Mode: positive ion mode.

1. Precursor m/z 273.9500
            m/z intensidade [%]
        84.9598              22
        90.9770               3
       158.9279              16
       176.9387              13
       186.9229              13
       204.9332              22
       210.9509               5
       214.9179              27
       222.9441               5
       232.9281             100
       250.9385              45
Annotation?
Likely inorganic or metal-containing ion. (p = 0.80). tR 540 s.

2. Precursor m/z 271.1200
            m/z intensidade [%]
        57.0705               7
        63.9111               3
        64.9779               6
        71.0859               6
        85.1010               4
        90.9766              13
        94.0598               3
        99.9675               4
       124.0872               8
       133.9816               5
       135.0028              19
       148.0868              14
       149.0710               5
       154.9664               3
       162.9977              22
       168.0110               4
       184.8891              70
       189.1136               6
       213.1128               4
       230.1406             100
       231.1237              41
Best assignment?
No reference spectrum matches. No confident formula. Low-mass fragments fit 71.0859 C5H11+, 57.0705 C4H9+. tR 324 s.

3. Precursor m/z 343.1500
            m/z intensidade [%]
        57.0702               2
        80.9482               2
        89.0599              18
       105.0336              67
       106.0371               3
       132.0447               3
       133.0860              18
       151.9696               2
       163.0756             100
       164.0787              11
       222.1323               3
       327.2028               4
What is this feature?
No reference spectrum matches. Formula candidates: C15H23N2O7+ 0.30. Low-mass fragments fit 89.0599 C4H9O2+. Commonly read as 89.0599 (polyethylene glycol unit), though other structures fit. tR 337 s.

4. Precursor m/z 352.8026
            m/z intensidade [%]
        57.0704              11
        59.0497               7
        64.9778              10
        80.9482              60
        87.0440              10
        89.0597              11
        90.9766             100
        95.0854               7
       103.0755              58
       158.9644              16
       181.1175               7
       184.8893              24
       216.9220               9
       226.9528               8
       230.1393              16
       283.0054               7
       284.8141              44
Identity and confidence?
Likely inorganic or metal-containing ion. (p = 0.80). tR 326 s.

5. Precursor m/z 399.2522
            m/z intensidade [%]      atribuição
        50.9225               4
        55.0548              19         C4H7+
        57.0703              42         C4H9+
        64.9779              11
        83.0857              19        C6H11+
        87.9770               7
        89.0600               5       C4H9O2+
        90.9767              34
        98.9845               6        H4O4P+
       101.0960               8       C6H13O+
       104.0082              19
       107.8587               5
       143.0103               6      C2H8O5P+
       147.0139               8
       162.9978             100
       184.8876               6
       199.0731              45     C6H16O5P+
       299.1614              21    C12H28O6P+
Best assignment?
Ion formula probably C18H40O7P+. (p = 0.81). tR 404 s.

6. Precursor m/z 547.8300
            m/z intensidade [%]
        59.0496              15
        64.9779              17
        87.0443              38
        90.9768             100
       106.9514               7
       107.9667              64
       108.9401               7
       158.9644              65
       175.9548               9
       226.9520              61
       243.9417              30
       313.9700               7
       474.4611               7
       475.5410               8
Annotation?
Likely inorganic or metal-containing ion. (p = 0.80). tR 446 s.

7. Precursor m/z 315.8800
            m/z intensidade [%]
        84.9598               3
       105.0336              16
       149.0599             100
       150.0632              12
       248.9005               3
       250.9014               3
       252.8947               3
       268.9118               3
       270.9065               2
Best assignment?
Likely inorganic or metal-containing ion. (p = 0.80). tR 475 s.

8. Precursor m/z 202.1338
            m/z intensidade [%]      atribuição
        59.0609               8       C2H7N2+
        90.9768               6
       120.9660               4
       121.0759               3 C7H9N2+ loss of C5H7N
       128.1434              10
       143.9823               9
       145.0758               3 C9H9N2+ loss of C3H7N
       147.0918               3 C9H11N2+ loss of C3H5N
       160.0869               7 C9H10N3+ loss of C3H6
       161.0719               4
       161.0823               3
       161.0945               4     C9H11N3+•
       161.1073               8 C10H13N2+ loss of C2H3N
       161.9928              17
       162.1025              12 C9H12N3+ loss of C3H4
       162.1149               3    C10H14N2+•
       163.0865               3
       163.1103               4     C9H13N3+•
       175.1237               4 C11H15N2+ loss of HCN
       185.1072               6 C12H13N2+ loss of NH3
       186.1027              17 C11H12N3+ loss of CH4
       202.1339             100     precursor
Best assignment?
Ion formula probably C12H16N3+. This scan alone may not settle the call. (p = 0.79). tR 461 s.

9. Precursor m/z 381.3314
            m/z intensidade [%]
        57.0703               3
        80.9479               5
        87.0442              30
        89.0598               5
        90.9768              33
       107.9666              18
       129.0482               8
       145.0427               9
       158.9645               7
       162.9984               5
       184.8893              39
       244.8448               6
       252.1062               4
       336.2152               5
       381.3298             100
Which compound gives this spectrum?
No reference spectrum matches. No confident formula. Low-mass fragments fit 89.0598 C4H9O2+, 87.0442 C4H7O2+, 57.0703 C4H9+. tR 308 s.

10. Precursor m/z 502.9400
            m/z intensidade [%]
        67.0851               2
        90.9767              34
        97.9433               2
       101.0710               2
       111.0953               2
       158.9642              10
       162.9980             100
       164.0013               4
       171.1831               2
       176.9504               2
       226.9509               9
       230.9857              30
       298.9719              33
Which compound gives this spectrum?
Likely inorganic or metal-containing ion. (p = 0.80). tR 445 s.

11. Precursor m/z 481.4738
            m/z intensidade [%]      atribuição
        57.0705               8         C4H9+
        71.0862               8        C5H11+
        71.9197               6
        82.8790               6
        85.1013               9        C6H13+
        89.0596              52
       133.0864              33
       197.2010               8     C12H25N2+
       198.1850              31     C12H24NO+
       215.2134               8    C12H27N2O+
       225.2329              29     C14H29N2+
       226.2167              98     C14H28NO+
       243.2435              29    C14H31N2O+
       254.2475              30     C16H32NO+
       281.2943              13     C18H37N2+
       282.2784             100     C18H36NO+
       283.1744              11
       283.2844              11
       299.3049              28    C18H39N2O+
       310.3101              14     C20H40NO+
       481.4698              10     precursor
What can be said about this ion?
Likely formula C30H60N2O2 ([M+H]+, ion C30H61N2O2+). (p = 0.88). tR 379 s.
Ranked candidates for C30H60N2O2 [M+H]+: CCCCCCCCCCCCCCCC(=O)NCCNC(=O)CCCCCCCCCCC (in silico) 0.16 | none of these 0.84

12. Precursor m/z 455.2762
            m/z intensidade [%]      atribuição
        56.0532               5
        57.0705               8         C4H9+
        66.0832               7
        80.9481               6
        87.0442              13       C4H7O2+
        89.0599              14
       105.8591               6
       133.0859               7
       154.1360               7
       345.1002               7
       413.2666              12 C24H38NaO4+ loss of C2H2O
       455.2789             100     precursor
Annotation?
[M+Na]+ of C26H40O5; best candidate, uncertain: CC(C)c1ccc2c(c1)CCC1C(C)(C(=O)OCCOCCOCCO)CCCC21C. Another ion of the same compound would help confirm this. (p = 0.63). tR 274 s.

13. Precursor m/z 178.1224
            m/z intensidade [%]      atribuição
        58.0657              19        C3H8N+
        73.0287               2
        88.0215               3
        91.0542              11 C7H7+ loss of C4H9NO
        95.0604               2
       105.0335               5 C7H5O+ loss of C4H11N
       109.0760               1
       119.0492              45 C8H7O+ loss of C3H9N
       120.0522               4
       126.0659               1
       136.0869               5
       137.0709               3
       137.0824               1
       138.0907               1
       161.0708               2
       161.1071               1
       178.1224             100     precursor
Annotation?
Ion formula C11H16NO+; adduct and structure open. This scan alone may not settle the call. (p = 0.97). tR 310 s.
Ranked candidates for C11H16NO [M]+: (2-formylphenyl)methyl-trimethylazanium, C[N+](C)(C)Cc1ccccc1C=O 0.07 | (3-formylphenyl)methyl-trimethylazanium, C[N+](C)(C)Cc1cccc(C=O)c1 0.04 | none of these 0.89

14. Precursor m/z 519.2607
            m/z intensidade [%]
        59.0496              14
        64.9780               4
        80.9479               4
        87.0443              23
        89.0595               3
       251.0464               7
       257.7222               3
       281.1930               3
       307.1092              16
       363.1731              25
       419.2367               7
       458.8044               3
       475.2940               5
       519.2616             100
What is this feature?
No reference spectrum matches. No confident formula. Low-mass fragments fit 89.0595 C4H9O2+, 87.0443 C4H7O2+, 59.0496 C3H7O+. tR 330 s.

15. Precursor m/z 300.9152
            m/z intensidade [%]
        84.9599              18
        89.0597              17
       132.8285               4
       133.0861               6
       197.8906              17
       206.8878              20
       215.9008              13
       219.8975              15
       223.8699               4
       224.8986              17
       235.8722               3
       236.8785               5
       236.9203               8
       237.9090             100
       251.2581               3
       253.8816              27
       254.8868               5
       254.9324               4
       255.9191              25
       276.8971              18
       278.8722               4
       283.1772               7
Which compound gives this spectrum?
Likely inorganic or metal-containing ion. (p = 0.80). tR 480 s.

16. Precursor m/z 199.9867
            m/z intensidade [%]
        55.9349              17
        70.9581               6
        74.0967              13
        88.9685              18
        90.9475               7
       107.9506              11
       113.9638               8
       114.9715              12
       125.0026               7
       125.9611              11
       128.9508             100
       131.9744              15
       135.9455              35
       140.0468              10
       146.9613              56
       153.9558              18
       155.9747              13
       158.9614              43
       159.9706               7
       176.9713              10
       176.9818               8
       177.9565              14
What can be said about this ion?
Likely inorganic or metal-containing ion. (p = 0.80). tR 519 s.

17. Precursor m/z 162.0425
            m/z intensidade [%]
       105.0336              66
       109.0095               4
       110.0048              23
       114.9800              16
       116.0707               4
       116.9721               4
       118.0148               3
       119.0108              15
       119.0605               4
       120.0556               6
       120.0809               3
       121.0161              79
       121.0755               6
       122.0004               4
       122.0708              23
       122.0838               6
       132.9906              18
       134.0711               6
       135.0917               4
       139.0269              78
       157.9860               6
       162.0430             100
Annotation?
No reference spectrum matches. No confident formula. tR 362 s.

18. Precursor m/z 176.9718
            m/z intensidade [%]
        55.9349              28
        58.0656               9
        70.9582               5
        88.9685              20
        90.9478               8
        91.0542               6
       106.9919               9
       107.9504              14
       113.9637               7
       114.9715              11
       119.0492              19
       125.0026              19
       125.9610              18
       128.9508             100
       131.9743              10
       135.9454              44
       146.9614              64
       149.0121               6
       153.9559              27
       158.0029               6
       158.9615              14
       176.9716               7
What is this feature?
Likely inorganic or metal-containing ion. (p = 0.80). tR 497 s.

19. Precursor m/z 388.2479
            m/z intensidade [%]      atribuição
        64.9778               3
        89.0599               6
        90.9767               7
       102.9122               3
       131.0066               3
       149.0965               4      C10H13O+
       176.1078               4     C11H14NO+
       184.8890               7
       194.1176              23    C11H16NO2+
       216.0980               3
       240.8729               4
       276.1210              14  C13H19NNaO4+
       388.2463             100     precursor
What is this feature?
Likely formula C21H35NO4 ([M+Na]+, ion C21H35NNaO4+). Another ion of the same compound would help confirm this. (p = 0.89). tR 290 s.

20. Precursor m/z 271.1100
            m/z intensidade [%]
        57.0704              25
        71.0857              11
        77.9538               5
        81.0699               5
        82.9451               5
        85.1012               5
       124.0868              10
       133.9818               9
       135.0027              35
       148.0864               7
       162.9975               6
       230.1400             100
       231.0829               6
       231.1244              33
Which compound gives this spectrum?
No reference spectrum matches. No confident formula. Low-mass fragments fit 85.1012 C6H13+, 81.0699 C6H9+, 71.0857 C5H11+, 57.0704 C4H9+. tR 288 s.

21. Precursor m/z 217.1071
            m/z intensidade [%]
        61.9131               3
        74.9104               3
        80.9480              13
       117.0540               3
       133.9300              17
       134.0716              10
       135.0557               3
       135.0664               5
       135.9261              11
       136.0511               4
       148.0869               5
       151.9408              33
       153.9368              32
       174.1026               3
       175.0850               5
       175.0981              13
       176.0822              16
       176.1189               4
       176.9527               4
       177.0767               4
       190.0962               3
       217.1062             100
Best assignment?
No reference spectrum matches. No confident formula. Losses from the precursor: HCN to 190.0962. Low-mass fragments fit 117.0540 C5H9O3+. tR 337 s.

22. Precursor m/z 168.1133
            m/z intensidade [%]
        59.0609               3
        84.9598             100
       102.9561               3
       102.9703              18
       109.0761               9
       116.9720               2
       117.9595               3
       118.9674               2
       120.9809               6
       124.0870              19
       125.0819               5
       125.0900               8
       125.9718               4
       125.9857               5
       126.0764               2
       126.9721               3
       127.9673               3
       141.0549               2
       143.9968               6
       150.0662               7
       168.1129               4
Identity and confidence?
Likely formula C8H13N3O ([M+H]+, ion C8H14N3O+). Some main peaks are unassigned, so the spectrum may be mixed. tR 464 s.

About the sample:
MS platform: Q Exactive
Sample: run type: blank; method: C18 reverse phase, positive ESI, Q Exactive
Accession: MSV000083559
